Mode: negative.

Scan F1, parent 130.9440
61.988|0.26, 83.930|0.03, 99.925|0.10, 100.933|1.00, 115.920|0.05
Likely inorganic or metal-containing ion. It comes off at 573 s. Energy setting: 35.

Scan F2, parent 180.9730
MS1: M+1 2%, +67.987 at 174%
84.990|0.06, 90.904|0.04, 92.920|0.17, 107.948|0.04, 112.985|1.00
Likely inorganic or metal-containing ion. It comes off at 577 s. Energy setting: 35.

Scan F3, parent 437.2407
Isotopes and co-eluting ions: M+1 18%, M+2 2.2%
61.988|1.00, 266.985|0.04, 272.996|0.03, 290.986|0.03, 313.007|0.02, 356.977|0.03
Ranked ion formulas (unconfirmed): C21H33N4O6- 0.19. It comes off at 573 s. Energy setting: 35.

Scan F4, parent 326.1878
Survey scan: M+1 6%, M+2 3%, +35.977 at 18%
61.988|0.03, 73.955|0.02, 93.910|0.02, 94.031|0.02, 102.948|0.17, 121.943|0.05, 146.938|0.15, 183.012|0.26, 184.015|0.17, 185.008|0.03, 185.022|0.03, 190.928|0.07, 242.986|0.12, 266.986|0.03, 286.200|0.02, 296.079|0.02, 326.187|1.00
The ion is C18H29O3S-. The selected precursor is its M+1 isotope peak. It comes off at 577 s. Energy setting: 35.

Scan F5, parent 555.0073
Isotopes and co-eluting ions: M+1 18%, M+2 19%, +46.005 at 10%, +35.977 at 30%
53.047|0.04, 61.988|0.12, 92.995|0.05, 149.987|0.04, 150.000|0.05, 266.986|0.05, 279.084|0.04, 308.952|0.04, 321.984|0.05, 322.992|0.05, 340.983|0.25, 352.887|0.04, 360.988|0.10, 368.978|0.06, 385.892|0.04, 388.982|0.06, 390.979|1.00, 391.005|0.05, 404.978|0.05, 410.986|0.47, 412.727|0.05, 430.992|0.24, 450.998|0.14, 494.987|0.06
Likely inorganic or metal-containing ion. It comes off at 577 s. Energy setting: 35.

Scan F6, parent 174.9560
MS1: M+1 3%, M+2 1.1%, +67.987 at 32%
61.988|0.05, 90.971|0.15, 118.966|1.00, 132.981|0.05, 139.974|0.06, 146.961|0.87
Likely calcium adduct ion: CaC3H3O6-. It comes off at 574 s. Energy setting: 35.

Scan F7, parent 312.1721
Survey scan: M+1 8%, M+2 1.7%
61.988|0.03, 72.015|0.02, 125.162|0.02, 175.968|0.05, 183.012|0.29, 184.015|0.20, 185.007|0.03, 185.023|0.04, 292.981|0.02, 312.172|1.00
The ion is C17H27O3S-. The selected precursor is its M+1 isotope peak. It comes off at 576 s. Energy setting: 35.

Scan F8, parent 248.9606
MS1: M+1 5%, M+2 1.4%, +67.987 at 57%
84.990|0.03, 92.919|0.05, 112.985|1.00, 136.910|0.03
Likely inorganic or metal-containing ion. This scan alone may not settle the call. It comes off at 578 s. Energy setting: 35.

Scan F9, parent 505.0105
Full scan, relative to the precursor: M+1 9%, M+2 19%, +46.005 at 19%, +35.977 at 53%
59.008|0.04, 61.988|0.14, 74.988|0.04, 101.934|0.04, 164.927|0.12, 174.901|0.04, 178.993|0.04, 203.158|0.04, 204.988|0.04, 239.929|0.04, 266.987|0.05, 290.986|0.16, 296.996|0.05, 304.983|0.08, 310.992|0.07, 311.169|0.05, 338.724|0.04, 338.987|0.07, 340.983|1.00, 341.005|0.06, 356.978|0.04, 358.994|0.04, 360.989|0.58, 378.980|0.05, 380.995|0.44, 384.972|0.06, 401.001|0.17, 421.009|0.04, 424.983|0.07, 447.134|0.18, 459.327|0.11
Likely inorganic or metal-containing ion. It comes off at 577 s. Energy setting: 35.

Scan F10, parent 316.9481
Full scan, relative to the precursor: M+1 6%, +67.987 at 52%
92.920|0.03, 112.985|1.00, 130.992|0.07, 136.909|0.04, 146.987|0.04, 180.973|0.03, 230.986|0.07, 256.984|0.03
Likely inorganic or metal-containing ion. It comes off at 575 s. Energy setting: 35.

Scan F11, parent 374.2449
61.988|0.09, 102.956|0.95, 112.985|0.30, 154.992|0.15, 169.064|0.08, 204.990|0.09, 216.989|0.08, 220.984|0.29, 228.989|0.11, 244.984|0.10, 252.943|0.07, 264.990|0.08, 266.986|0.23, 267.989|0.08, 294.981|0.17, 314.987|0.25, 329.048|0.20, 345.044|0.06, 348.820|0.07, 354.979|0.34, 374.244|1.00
Best ion formula, uncertain: C21H32N3O3-. This scan alone may not settle the call. Some main peaks are unassigned, so the spectrum may be mixed. The spectrum may be mixed. It comes off at 575 s. Energy setting: 35.

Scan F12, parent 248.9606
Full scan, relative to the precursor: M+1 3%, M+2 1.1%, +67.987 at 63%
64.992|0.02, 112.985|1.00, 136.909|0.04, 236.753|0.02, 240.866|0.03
Likely inorganic or metal-containing ion. It comes off at 573 s. Energy setting: 35.

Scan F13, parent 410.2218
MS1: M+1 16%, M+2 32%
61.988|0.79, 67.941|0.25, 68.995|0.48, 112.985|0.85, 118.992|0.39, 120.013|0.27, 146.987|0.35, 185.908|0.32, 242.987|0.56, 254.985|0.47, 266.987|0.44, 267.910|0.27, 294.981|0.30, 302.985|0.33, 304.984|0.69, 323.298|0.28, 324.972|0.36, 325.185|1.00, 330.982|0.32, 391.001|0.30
Best ion formula, uncertain: C21H33ClN3O3-. This ion alone may not settle the call. Some main peaks are unassigned, so the spectrum may be mixed. It comes off at 573 s. Energy setting: 35.

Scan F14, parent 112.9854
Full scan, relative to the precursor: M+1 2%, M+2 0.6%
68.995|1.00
Likely Trifluoroacetic acid, O=C(O)C(F)(F)F (C2HF3O2, [M-H]-). Class: Carboxylic acids and derivatives. It comes off at 578 s. Energy setting: 35.
Ranked candidates for C2HF3O2 [M-H]-: Trifluoroacetic acid, O=C(O)C(F)(F)F: 0.81 | not listed: 0.19
Peaks: 68.995: CF3- (CO2 lost)

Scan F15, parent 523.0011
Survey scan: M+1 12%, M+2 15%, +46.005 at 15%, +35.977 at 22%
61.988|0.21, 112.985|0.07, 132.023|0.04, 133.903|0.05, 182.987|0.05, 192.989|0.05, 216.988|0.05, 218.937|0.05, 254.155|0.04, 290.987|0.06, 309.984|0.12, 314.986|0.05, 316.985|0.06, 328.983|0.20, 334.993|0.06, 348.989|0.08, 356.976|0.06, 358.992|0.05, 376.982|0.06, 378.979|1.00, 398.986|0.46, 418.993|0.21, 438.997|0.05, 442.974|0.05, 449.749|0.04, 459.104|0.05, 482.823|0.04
Likely inorganic or metal-containing ion. It comes off at 577 s. Energy setting: 35.

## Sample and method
Organism: Vibrio cholerae
MS platform: Thermo Fusion Orbitrap
Study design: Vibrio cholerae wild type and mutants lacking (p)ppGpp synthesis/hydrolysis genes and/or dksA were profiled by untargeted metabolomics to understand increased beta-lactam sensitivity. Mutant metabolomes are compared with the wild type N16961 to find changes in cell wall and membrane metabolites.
Strain: N16961 background
Material: bacterial cells
Method: rp neg
Sample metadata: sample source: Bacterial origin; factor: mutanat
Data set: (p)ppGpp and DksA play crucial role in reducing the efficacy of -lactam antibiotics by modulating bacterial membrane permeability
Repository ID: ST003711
